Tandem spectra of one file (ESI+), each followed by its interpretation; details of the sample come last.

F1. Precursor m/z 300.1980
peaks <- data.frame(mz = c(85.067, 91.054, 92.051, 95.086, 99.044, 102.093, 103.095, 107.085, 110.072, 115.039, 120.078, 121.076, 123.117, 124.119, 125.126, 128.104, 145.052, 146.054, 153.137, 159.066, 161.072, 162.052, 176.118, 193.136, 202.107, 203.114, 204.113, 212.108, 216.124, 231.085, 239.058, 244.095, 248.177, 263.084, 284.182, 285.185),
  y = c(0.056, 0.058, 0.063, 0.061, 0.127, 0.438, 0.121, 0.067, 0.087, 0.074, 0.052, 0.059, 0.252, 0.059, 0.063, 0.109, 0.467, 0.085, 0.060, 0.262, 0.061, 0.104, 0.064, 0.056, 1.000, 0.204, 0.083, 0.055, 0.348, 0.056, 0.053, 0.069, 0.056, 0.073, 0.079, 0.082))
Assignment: Likely magnesium adduct ion: MgC12H31NO4Na+. tR 177 s.

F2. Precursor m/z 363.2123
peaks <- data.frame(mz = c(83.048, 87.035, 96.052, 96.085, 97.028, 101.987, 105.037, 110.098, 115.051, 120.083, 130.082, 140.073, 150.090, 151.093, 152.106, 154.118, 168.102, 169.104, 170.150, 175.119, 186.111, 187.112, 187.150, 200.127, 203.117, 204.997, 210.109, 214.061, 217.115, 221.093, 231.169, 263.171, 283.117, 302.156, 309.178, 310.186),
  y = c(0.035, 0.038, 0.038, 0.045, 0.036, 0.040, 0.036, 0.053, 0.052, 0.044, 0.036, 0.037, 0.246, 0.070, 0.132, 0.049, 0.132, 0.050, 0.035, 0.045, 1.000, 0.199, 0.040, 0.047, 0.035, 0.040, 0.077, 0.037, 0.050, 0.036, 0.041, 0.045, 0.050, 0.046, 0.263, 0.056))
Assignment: Ion C16H31N2O7+, likely [M+H]+ of C16H30N2O7; structure open. A better scan would help confirm this. tR 179 s.
Fragment ions: m/z 310.186 C13H28NO7+ loss of C3H3N; m/z 200.127 C10H18NO3+; m/z 186.111 C9H16NO3+; m/z 168.102 C9H14NO2+; m/z 150.090 C9H12NO+; m/z 115.051 C4H7N2O2+

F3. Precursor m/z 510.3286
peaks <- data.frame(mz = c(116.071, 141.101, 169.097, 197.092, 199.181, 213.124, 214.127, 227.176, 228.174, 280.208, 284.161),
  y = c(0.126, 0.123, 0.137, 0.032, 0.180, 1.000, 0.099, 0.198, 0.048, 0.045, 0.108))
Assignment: Ion formula probably C25H44N5O6+. A better scan would help confirm this. tR 179 s.

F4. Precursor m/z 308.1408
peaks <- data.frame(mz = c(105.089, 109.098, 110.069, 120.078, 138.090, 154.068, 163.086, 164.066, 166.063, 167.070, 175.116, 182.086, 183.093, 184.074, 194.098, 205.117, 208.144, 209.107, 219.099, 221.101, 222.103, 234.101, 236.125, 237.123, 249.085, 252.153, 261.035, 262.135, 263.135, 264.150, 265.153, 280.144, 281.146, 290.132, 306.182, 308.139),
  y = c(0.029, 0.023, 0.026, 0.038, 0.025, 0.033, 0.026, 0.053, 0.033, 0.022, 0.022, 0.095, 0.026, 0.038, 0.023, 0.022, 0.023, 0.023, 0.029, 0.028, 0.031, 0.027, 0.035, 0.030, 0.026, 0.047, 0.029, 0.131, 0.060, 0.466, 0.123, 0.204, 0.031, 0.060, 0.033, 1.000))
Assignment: Mass differences fit CO2 to 264.150, CH2O2 to 262.135. Small ions: 163.086 C9H11N2O+. Formula: undetermined. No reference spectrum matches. tR 196 s.

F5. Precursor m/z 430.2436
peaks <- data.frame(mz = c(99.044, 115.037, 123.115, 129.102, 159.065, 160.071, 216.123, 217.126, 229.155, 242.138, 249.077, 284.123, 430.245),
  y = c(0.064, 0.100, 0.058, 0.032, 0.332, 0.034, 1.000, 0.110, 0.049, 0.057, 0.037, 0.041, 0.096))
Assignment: Tentatively COC(=O)CCC(=O)OCCN1C(C)(C)CC(OC(=O)CCC(=O)OC)CC1(C)C (C21H35NO8, [M+H]+). A better scan would help confirm this. tR 202 s.
Structure candidates for C21H35NO8 [M+H]+, most likely first: COC(=O)CCC(=O)OCCN1C(C)(C)CC(OC(=O)CCC(=O)OC)CC1(C)C 0.63; something else 0.37
Fragment ions: m/z 430.245 precursor; m/z 242.138 C12H20NO4+; m/z 216.123 C10H18NO4+; m/z 159.065 C7H11O4+; m/z 99.044 C5H7O2+

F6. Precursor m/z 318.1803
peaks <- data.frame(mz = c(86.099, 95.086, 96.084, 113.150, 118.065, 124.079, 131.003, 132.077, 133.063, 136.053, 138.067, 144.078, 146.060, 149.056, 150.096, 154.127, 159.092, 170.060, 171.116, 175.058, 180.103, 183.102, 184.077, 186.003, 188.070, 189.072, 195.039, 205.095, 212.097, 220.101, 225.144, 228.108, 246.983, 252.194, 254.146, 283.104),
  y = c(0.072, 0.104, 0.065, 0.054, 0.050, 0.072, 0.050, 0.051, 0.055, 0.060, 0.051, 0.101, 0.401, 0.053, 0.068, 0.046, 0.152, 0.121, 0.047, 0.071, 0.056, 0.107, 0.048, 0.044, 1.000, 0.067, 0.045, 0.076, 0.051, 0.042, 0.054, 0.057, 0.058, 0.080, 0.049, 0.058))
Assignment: Ion C17H24N3O3+, likely [M+H]+ of C17H23N3O3; structure open. Class: Carboxylic acids and derivatives. tR 203 s.
Fragment ions: m/z 188.070 C11H10NO2+; m/z 183.102 C10H15O3+; m/z 171.116 C13H15+; m/z 170.060 C11H8NO+; m/z 146.060 C9H8NO+; m/z 132.077 C4H10N3O2+; m/z 118.065 C8H8N+; m/z 95.086 C7H11+

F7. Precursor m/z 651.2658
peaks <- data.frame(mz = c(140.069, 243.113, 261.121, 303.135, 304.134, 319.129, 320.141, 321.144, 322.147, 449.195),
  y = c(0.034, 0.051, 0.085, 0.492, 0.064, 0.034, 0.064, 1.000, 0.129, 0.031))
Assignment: Ion formula probably C33H39N4O10+. tR 203 s.
Fragment ions: m/z 321.144 C16H21N2O5+; m/z 304.134 C8H22N3O9+

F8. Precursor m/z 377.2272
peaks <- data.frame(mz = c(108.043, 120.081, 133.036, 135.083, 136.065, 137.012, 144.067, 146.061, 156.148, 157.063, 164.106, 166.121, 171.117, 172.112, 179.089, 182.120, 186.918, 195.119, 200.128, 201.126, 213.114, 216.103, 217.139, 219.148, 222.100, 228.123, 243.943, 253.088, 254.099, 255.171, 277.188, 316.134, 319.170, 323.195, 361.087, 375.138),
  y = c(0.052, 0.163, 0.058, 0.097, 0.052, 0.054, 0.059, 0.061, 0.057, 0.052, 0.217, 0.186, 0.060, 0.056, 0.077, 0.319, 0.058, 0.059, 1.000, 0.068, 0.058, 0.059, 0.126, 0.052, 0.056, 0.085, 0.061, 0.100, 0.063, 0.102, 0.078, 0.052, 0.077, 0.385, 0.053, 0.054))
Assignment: Ion C17H33N2O7+, likely [M+H]+ of C17H32N2O7; structure open. A better scan would help confirm this. tR 204 s.
Fragment ions: m/z 323.195 C17H27N2O4+ loss of 3 H2O; m/z 255.171 C13H23N2O3+; m/z 228.123 C11H18NO4+; m/z 200.128 C10H18NO3+; m/z 172.112 C12H14N+; m/z 166.121 C10H16NO+; m/z 164.106 C10H14NO+; m/z 146.061 C9H8NO+; m/z 120.081 C8H10N+

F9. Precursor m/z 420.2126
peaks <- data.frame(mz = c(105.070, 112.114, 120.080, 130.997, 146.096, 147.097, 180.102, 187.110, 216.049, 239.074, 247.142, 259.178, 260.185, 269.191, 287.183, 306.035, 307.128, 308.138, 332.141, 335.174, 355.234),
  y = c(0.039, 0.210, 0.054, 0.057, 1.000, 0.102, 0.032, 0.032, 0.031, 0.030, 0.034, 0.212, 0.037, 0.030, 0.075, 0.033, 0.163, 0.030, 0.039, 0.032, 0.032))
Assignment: Ion formula probably C21H30N3O6+. tR 210 s.
Fragment ions: m/z 307.128 C15H19N2O5+; m/z 146.096 C10H12N+; m/z 130.997 C4H3O5+; m/z 120.080 C8H10N+

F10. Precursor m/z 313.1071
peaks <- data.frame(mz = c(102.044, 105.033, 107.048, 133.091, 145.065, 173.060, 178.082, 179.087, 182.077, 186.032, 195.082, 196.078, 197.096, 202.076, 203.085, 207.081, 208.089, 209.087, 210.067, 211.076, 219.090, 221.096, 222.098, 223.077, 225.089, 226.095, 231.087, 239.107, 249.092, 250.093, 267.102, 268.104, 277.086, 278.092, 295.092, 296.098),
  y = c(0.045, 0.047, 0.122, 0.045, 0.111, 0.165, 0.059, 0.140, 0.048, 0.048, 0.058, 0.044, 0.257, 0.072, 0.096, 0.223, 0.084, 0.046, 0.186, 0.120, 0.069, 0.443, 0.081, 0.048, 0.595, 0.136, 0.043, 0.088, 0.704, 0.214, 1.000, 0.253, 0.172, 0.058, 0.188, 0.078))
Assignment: Ion C18H17O5+, likely [M+H]+ of C18H16O5; structure open. tR 219 s.

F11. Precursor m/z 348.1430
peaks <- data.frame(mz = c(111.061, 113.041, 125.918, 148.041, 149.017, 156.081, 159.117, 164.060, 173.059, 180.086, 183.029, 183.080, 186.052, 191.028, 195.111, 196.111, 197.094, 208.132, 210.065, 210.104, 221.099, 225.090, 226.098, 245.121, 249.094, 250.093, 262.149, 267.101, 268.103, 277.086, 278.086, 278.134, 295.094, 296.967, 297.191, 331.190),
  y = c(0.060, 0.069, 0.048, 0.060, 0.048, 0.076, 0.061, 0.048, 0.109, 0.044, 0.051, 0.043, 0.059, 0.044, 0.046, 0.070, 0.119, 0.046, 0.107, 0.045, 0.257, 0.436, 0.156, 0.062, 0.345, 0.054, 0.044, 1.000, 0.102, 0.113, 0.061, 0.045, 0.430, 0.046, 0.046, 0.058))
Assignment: The ion is C18H22NO6+. A better scan would help confirm this. tR 219 s.
Fragment ions: m/z 267.101 C17H15O3+ loss of CH7NO3; m/z 226.098 C15H14O2+•; m/z 225.090 C15H13O2+; m/z 208.132 C12H18NO2+; m/z 196.111 C14H14N+; m/z 183.080 C13H11O+; m/z 183.029 C8H7O5+; m/z 180.086 C6H14NO5+; m/z 173.059 C11H9O2+; m/z 159.117 C12H15+; m/z 156.081 C11H10N+

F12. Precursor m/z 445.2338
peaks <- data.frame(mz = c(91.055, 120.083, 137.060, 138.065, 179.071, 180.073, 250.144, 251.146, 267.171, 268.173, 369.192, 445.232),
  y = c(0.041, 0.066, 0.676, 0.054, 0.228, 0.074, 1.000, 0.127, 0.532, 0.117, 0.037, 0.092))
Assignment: The ion is C24H33N2O6+. A better scan would help confirm this. tR 222 s.

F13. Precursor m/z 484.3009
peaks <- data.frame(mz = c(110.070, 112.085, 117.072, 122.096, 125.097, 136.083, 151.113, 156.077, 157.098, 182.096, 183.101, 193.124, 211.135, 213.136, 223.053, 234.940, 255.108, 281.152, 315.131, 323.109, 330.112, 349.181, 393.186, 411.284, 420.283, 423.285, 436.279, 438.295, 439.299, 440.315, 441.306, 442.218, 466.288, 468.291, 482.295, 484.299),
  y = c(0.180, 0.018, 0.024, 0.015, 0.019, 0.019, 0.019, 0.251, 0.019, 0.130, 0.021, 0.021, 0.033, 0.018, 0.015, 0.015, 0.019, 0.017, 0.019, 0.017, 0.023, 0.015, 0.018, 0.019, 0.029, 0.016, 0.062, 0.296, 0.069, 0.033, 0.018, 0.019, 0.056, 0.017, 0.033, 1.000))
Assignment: Mass differences fit CH2O2 to 438.295. Small ions: 122.096 C8H12N+. Formula: undetermined. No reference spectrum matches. tR 226 s.

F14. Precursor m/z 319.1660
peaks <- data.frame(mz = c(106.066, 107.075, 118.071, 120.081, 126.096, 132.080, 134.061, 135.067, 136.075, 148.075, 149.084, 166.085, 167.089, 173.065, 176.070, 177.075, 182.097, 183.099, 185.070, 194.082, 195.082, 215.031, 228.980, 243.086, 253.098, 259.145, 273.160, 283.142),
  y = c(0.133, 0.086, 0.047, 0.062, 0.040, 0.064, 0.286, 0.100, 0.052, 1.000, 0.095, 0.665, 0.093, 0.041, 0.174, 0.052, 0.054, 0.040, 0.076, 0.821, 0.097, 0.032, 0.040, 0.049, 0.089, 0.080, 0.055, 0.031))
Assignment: Ion C17H23N2O4+, likely [M+H]+ of C17H22N2O4; structure open. tR 227 s.
Fragment ions: m/z 185.070 C11H9N2O+; m/z 176.070 C10H10NO2+; m/z 166.085 C9H12NO2+; m/z 148.075 C9H10NO+; m/z 136.075 C8H10NO+; m/z 134.061 C8H8NO+; m/z 132.080 C9H10N+; m/z 120.081 C8H10N+

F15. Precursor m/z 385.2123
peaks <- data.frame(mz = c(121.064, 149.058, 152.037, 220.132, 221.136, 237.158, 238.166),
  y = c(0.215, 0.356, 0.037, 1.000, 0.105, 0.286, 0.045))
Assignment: The ion is C22H29N2O4+. A better scan would help confirm this. tR 228 s.
Fragment ions: m/z 220.132 C13H18NO2+; m/z 149.058 C9H9O2+; m/z 121.064 C8H9O+

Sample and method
Source: Mus musculus
Acquired on: impact
Sample metadata: extract: methanol-water (1:1); health: healthy; material: caecum tissue; method: C18 RP-UHPLC, Bruker Maxis Impact, positive ESI
Data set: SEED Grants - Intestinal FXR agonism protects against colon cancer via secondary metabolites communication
